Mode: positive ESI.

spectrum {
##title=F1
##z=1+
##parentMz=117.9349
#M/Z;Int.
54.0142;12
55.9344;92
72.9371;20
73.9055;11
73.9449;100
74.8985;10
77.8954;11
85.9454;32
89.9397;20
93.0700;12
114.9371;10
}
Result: Reads as inorganic or metal-containing ion. tR 11.8 min.

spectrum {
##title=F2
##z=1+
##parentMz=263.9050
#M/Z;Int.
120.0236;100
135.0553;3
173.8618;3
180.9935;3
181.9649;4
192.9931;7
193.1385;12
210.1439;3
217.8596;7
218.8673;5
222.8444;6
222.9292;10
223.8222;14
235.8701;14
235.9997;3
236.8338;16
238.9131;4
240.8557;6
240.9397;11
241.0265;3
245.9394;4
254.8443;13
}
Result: Reads as inorganic or metal-containing ion. tR 11.9 min.

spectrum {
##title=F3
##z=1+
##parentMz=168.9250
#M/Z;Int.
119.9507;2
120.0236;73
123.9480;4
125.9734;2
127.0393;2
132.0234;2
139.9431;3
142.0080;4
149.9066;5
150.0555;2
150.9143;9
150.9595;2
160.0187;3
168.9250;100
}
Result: Reads as inorganic or metal-containing ion. This scan alone may not settle the call. tR 12.0 min.

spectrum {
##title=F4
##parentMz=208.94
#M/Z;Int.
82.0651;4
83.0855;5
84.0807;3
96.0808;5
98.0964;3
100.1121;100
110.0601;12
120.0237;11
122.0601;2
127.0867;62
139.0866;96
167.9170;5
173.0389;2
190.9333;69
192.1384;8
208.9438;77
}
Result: No annotation. tR 12.0 min.

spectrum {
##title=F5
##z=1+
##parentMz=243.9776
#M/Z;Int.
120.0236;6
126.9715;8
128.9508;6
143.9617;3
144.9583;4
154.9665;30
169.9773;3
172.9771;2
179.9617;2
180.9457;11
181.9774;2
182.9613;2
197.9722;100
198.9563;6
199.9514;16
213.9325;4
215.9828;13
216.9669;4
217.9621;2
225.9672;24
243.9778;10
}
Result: Reads as inorganic or metal-containing ion. tR 12.1 min.

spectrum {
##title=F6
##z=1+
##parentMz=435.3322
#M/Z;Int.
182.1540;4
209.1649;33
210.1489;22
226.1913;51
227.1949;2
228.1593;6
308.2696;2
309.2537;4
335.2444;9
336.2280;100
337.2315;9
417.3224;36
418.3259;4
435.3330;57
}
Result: Not annotated. tR 12.1 min.

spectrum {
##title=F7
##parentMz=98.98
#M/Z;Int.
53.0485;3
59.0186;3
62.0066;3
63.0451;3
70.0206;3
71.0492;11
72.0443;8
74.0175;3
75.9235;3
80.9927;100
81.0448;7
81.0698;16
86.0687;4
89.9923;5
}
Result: Not annotated. tR 12.2 min.

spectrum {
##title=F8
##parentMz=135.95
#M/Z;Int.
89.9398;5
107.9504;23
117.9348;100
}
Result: Reads as inorganic or metal-containing ion. tR 12.2 min.

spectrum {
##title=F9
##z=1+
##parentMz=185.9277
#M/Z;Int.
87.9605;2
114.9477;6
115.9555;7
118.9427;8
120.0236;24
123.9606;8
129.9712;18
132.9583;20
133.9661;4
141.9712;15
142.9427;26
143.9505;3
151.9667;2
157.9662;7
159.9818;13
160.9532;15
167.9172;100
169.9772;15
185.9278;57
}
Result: Reads as inorganic or metal-containing ion. tR 12.3 min.

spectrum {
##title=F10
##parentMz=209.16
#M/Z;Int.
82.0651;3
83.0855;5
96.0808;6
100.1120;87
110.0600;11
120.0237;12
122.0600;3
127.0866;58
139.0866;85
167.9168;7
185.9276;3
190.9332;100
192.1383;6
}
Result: No confident match or formula. tR 12.3 min.

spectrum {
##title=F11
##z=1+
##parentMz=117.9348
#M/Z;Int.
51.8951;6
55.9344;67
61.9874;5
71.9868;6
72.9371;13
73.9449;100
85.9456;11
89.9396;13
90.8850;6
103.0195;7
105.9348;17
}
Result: Reads as inorganic or metal-containing ion. tR 12.4 min.

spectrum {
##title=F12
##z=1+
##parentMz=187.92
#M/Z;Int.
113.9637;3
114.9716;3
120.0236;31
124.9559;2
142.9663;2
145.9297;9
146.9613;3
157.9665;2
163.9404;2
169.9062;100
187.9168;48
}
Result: Reads as inorganic or metal-containing ion. tR 12.4 min.

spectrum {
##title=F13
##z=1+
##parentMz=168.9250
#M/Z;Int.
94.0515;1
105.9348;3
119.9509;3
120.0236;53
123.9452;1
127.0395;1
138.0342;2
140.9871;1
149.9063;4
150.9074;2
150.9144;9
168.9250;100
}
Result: Reads as inorganic or metal-containing ion. This scan alone may not settle the call. tR 12.6 min.

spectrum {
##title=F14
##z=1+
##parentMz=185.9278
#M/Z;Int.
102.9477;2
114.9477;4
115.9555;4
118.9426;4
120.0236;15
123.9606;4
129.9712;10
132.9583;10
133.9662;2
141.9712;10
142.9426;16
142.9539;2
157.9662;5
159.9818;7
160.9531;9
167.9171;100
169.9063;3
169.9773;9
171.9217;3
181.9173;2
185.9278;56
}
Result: Reads as inorganic or metal-containing ion. tR 12.8 min.

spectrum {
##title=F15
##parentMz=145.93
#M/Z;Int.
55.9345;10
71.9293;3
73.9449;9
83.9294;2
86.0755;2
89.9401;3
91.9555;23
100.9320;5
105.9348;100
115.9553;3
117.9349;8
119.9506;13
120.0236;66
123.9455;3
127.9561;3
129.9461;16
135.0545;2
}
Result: Reads as inorganic or metal-containing ion. tR 12.8 min.

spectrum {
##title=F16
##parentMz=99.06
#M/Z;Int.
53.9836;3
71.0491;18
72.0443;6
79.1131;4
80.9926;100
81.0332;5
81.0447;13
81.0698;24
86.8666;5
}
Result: Unassigned. tR 13.0 min.

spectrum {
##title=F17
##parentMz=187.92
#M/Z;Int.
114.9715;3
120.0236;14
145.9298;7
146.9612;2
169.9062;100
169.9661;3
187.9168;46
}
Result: Reads as inorganic or metal-containing ion. tR 13.0 min.

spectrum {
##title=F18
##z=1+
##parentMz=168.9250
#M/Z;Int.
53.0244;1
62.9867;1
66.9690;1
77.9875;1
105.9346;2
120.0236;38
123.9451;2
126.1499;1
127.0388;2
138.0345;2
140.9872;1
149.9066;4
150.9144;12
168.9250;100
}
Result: Reads as inorganic or metal-containing ion. This scan alone may not settle the call. tR 13.1 min.

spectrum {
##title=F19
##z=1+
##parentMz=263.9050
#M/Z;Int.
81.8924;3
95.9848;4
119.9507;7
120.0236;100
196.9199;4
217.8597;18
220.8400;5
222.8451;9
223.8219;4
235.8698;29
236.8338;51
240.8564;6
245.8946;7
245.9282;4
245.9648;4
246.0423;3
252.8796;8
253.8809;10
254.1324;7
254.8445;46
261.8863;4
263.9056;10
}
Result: Reads as inorganic or metal-containing ion. tR 13.2 min.

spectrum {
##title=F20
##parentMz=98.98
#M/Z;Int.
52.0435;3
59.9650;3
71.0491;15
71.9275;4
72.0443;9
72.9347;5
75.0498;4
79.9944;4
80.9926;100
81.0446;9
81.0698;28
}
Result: Unassigned. tR 13.3 min.

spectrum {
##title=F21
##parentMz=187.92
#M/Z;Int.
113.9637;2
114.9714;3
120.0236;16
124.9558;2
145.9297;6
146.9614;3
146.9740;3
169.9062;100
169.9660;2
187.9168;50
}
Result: Reads as inorganic or metal-containing ion. tR 13.6 min.

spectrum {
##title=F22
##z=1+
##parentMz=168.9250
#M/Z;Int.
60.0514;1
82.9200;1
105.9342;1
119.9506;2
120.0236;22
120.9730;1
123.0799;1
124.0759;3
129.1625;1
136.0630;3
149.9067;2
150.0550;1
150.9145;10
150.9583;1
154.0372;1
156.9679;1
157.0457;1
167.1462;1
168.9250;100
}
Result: Reads as inorganic or metal-containing ion. This scan alone may not settle the call. tR 13.6 min.

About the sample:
Source given for the study: environmental samples
MS platform: LTQ Orbitrap Velos Pro
Preparation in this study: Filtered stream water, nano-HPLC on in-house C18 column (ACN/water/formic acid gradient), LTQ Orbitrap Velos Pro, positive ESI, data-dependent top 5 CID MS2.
Time: day 7
Microcosm type: biotic
Setting: West Elk stream
Health: hydraulic fracturing unimpacted
Treatment: DBNPA biocide
Material: stream water
Data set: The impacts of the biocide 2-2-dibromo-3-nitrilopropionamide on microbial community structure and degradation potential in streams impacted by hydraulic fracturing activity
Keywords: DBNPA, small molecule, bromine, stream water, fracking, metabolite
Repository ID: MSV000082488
